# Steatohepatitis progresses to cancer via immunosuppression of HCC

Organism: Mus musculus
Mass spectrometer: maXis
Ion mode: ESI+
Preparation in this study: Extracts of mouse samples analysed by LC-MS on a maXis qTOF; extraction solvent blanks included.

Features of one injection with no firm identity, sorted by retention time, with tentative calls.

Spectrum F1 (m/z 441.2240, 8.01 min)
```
> 131.0834 ... 9.2
> 135.1176 ... 10.4 <C10H15+>
> 149.1378 ... 9.5
> 163.1495 ... 13.2 <C12H19+>
> 191.1806 ... 15.7 <C14H23+>
> 203.1776 ... 10.3
> 217.1962 ... 10.6 <C16H25+>
> 337.1951 ... 10.1 <C17H30NaO5+>
> 439.3595 ... 16.8
> 441.2265 ... 100.0 <C24H34NaO6+ precursor>
```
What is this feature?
Tentative composition C24H34NaO6+. This scan alone may not settle the call.

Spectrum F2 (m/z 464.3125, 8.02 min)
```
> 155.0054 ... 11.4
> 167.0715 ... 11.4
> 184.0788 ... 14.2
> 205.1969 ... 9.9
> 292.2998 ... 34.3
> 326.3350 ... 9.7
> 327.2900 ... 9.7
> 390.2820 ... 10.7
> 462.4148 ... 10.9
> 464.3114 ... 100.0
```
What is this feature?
Composition C23H47NO6P+; not identified further. This scan alone may not settle the call.

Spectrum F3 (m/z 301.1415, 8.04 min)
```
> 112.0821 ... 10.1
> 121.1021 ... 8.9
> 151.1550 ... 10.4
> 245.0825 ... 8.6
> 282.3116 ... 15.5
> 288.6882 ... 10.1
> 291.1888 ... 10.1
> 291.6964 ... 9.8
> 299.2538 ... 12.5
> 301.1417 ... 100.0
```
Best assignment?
Tentative composition C16H22NaO4+. This scan alone may not settle the call.

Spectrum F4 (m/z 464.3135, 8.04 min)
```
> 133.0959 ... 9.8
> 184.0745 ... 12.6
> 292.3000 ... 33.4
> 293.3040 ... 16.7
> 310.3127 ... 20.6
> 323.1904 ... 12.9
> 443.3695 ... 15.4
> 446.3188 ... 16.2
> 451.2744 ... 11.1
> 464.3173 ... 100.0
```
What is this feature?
Composition C23H47NO6P+; not identified further. This scan alone may not settle the call.

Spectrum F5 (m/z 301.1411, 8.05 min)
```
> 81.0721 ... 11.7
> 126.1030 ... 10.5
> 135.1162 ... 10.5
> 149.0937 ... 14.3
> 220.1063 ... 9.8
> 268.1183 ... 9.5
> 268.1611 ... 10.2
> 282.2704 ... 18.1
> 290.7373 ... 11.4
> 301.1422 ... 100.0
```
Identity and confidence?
Tentative composition C16H22NaO4+. This scan alone may not settle the call.

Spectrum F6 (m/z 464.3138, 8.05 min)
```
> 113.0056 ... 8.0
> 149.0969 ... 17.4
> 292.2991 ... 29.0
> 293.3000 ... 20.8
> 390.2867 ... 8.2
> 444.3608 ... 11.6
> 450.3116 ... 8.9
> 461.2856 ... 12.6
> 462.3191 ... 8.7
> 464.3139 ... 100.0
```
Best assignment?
Composition C23H47NO6P+; not identified further. This scan alone may not settle the call.

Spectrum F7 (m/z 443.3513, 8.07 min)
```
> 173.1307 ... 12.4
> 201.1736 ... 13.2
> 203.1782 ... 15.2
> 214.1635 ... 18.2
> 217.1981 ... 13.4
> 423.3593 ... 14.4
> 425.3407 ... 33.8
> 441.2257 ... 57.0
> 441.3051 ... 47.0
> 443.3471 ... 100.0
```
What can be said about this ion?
Tentative composition C29H47O3+.

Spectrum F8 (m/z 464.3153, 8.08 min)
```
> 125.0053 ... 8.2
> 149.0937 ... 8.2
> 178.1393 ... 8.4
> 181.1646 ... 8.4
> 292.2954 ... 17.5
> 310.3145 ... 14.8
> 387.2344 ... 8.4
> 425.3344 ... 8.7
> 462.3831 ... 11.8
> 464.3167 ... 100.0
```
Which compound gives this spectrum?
Tentative composition C23H47NO6P+. This scan alone may not settle the call.

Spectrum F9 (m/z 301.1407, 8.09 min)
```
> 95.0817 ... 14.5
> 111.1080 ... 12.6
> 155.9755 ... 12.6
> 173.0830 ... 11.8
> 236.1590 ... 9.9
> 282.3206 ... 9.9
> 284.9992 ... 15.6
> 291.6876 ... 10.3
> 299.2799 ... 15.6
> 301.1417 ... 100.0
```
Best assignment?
Tentative composition C16H22NaO4+. This scan alone may not settle the call.

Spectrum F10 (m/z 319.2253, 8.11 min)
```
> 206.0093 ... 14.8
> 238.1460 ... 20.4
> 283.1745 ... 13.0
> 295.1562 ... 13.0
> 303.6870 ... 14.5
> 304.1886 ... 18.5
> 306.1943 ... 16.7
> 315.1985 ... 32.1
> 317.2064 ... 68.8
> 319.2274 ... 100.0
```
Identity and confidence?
Tentative composition C20H31O3+. This scan alone may not settle the call. Much of the strong signal is not assigned to this ion.

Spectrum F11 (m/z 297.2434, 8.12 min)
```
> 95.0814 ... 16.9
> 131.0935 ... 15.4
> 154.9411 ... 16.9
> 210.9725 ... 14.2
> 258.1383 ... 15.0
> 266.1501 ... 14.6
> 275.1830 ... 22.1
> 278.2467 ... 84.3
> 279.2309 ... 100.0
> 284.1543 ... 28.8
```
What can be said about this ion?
Tentative composition C18H33O3+. Much of the strong signal is not assigned to this ion.

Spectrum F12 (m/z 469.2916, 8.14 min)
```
> 97.1009 ... 9.1 <C7H13+>
> 98.9826 ... 17.8 <H4O4P+>
> 155.0096 ... 100.0 <C3H8O5P+>
> 173.0230 ... 31.2
> 229.0452 ... 48.1 <C6H14O7P+>
> 297.2795 ... 11.5 <C19H37O2+>
> 396.2570 ... 6.7
> 425.3412 ... 5.3
> 456.2739 ... 7.6
> 469.2936 ... 40.2 <C22H46O8P+ precursor>
```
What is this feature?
Tentative composition C22H46O8P+.

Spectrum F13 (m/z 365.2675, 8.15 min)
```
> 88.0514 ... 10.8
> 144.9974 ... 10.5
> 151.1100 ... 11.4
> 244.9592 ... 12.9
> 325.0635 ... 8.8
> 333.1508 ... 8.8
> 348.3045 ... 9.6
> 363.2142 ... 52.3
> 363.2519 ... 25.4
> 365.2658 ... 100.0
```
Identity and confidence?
Tentative composition C20H38NaO4+. This ion alone may not settle the call.

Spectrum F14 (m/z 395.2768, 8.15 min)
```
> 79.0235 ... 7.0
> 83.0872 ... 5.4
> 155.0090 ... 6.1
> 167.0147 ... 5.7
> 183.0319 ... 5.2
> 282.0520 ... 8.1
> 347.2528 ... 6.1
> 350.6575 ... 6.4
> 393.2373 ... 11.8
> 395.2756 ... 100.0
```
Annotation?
By mass alone: 83.0872 C6H11+. Formula: undetermined. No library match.

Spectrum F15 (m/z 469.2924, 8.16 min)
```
> 95.0830 ... 9.6
> 98.9837 ... 26.3 <H4O4P+>
> 131.0887 ... 7.8
> 155.0109 ... 85.7
> 173.0197 ... 24.7 <C3H10O6P+>
> 229.0475 ... 99.7
> 395.2428 ... 12.5
> 407.7527 ... 9.1
> 466.3649 ... 7.7
> 469.2929 ... 100.0 <C22H46O8P+ precursor>
```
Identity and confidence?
Tentatively the lipid LPG O-16:1 (C22H45O8P, [M+H]+).

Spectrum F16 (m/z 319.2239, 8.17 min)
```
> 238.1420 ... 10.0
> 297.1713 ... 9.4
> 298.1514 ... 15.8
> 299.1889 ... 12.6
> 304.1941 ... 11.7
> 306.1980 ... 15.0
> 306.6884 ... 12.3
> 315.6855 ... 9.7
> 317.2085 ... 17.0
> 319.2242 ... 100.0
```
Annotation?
Tentative composition C20H31O3+. This scan alone may not settle the call.

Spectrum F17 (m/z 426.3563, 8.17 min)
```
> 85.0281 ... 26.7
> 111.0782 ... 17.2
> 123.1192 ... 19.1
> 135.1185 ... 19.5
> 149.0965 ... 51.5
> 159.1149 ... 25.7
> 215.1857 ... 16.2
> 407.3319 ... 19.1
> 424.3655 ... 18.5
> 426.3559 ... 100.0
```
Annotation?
Composition C25H48NO4+; not identified further. This scan alone may not settle the call. Much of the strong signal is not assigned to this ion.

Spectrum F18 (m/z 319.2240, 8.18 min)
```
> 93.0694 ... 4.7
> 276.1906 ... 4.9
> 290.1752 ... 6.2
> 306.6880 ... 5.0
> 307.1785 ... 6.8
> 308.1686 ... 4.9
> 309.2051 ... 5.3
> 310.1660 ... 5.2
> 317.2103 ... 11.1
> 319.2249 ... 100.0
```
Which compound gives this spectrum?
Tentative composition C20H31O3+. This scan alone may not settle the call.

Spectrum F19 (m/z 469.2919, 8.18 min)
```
> 98.9831 ... 21.8 <H4O4P+>
> 155.0110 ... 100.0
> 173.0227 ... 23.3
> 229.0458 ... 47.7 <C6H14O7P+>
> 297.2770 ... 16.9 <C19H37O2+>
> 395.2550 ... 12.1 <C19H40O6P+>
> 396.2592 ... 8.4
> 449.2286 ... 8.4
> 467.2962 ... 8.7
> 469.2919 ... 62.9 <C22H46O8P+ precursor>
```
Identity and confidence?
Probably LPG O-16:1, C22H45O8P, as [M+H]+.

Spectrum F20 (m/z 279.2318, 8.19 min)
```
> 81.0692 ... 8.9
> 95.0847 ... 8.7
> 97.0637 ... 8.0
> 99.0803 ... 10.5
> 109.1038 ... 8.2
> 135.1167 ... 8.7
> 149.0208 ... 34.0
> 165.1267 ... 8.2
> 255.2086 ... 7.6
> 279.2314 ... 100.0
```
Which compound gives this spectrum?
Tentative composition C18H31O2+.

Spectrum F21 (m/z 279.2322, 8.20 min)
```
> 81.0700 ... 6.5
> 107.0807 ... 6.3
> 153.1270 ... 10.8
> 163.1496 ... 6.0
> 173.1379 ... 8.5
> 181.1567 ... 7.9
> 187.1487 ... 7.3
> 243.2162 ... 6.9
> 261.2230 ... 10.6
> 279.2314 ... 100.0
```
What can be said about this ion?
Composition C18H31O2+; not identified further.

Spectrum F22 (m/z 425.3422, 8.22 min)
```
> 121.0997 ... 20.5 <C9H13+>
> 133.1001 ... 21.3 <C10H13+>
> 157.0990 ... 19.3
> 175.1496 ... 25.3 <C13H19+>
> 177.1251 ... 23.6
> 189.1619 ... 34.5 <C14H21+>
> 203.1773 ... 20.3 <C15H23+>
> 217.1575 ... 23.2 <C15H21O+>
> 407.3314 ... 35.8 <C29H43O+>
> 425.3376 ... 100.0 <C29H45O2+ precursor>
```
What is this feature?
Likely formula C29H44O2 ([M+H]+, ion C29H45O2+).

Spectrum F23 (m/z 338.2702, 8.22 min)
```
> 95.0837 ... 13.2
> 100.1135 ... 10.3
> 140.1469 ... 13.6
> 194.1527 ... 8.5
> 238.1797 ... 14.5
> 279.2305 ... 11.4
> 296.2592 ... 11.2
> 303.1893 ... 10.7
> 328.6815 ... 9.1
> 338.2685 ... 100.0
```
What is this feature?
Tentative composition C20H36NO3+.

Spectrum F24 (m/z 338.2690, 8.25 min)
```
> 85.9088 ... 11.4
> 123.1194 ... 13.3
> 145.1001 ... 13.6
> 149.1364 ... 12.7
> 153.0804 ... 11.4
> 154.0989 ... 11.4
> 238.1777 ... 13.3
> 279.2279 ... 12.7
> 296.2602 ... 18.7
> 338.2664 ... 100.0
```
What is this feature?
Tentative composition C20H36NO3+.

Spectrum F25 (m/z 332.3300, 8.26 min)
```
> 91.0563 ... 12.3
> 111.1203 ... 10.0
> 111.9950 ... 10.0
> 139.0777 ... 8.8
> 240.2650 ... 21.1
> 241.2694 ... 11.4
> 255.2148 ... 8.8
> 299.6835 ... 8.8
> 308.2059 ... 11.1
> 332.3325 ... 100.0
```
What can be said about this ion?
Tentative composition C23H42N+.

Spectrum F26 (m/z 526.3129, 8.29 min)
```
> 88.0391 ... 10.0 <C3H6NO2+>
> 155.0112 ... 13.6
> 184.0758 ... 20.5 <C12H10NO+>
> 341.3041 ... 100.0 <C21H41O3+>
> 342.3089 ... 10.5
> 354.2992 ... 14.9 <C21H40NO3+>
> 421.2655 ... 11.0
> 508.3103 ... 10.3
> 524.3708 ... 16.6
> 526.3067 ... 30.4
```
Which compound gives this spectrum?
Probably LPS 18:0, C24H48NO9P, as [M+H]+.

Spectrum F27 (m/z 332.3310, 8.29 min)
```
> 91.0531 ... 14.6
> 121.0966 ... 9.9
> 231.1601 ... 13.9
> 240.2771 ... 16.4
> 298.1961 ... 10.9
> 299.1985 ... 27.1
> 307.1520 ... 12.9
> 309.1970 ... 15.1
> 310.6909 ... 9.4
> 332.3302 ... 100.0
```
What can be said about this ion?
Composition C23H42N+; not identified further. This scan alone may not settle the call.

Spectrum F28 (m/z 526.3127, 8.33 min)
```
> 88.0394 ... 17.1 <C3H6NO2+>
> 106.0496 ... 19.1 <C3H8NO3+>
> 184.0720 ... 16.0 <C5H15NO4P+>
> 341.3054 ... 100.0 <C21H41O3+>
> 342.3089 ... 29.8
> 354.3043 ... 11.6
> 421.2710 ... 26.0 <C21H42O6P+>
> 508.3005 ... 26.5 <C24H47NO8P+>
> 524.3635 ... 10.2
> 526.3144 ... 39.0 <C24H49NO9P+ precursor>
```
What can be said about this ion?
Probably LPS 18:0, C24H48NO9P, as [M+H]+.

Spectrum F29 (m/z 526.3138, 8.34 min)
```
> 88.0391 ... 12.8 <C3H6NO2+>
> 98.9860 ... 14.0
> 106.0507 ... 16.6 <C3H8NO3+>
> 155.0110 ... 10.9
> 184.0751 ... 28.5
> 341.3036 ... 100.0 <C21H41O3+>
> 342.3107 ... 20.2
> 421.2663 ... 23.1
> 524.3755 ... 25.8
> 526.3113 ... 37.4 <C24H49NO9P+ precursor>
```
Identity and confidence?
Probably LPS 18:0, C24H48NO9P, as [M+H]+.

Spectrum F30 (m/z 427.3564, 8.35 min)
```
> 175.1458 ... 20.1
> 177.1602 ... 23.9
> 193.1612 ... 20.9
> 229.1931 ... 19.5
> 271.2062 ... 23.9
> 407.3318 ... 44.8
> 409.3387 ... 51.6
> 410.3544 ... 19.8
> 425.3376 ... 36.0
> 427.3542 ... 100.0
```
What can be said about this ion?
Tentative composition C29H47O2+.

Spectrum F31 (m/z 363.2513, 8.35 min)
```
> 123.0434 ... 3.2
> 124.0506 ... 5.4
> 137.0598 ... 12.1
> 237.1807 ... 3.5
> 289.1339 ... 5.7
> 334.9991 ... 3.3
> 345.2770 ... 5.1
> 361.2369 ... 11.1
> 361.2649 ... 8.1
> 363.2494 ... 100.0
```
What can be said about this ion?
Tentative composition C22H35O4+. This scan alone may not settle the call.

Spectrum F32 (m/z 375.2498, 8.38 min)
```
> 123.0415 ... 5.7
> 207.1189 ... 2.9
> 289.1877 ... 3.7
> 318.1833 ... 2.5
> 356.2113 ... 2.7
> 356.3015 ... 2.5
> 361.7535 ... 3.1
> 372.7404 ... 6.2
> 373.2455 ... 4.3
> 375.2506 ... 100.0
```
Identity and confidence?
Tentative composition C21H36NaO4+. This scan alone may not settle the call.

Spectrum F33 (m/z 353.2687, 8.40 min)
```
> 81.0681 ... 12.8 <C6H9+>
> 95.0850 ... 11.6 <C7H11+>
> 109.1000 ... 17.8 <C8H13+>
> 121.1018 ... 11.6 <C9H13+>
> 243.2124 ... 28.2 <C18H27+>
> 244.2092 ... 11.8
> 261.2208 ... 98.4 <C18H29O+>
> 262.2235 ... 19.7
> 335.2588 ... 19.6 <C21H35O3+>
> 353.2686 ... 100.0
```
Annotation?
Tentatively the lipid MG 18:3 (C21H36O4, [M+H]+).

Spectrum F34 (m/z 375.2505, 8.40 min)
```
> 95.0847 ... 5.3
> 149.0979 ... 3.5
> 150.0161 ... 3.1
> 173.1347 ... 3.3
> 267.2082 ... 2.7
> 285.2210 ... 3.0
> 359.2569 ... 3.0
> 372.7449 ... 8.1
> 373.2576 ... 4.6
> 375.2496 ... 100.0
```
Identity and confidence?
Tentative composition C21H36NaO4+. This scan alone may not settle the call.
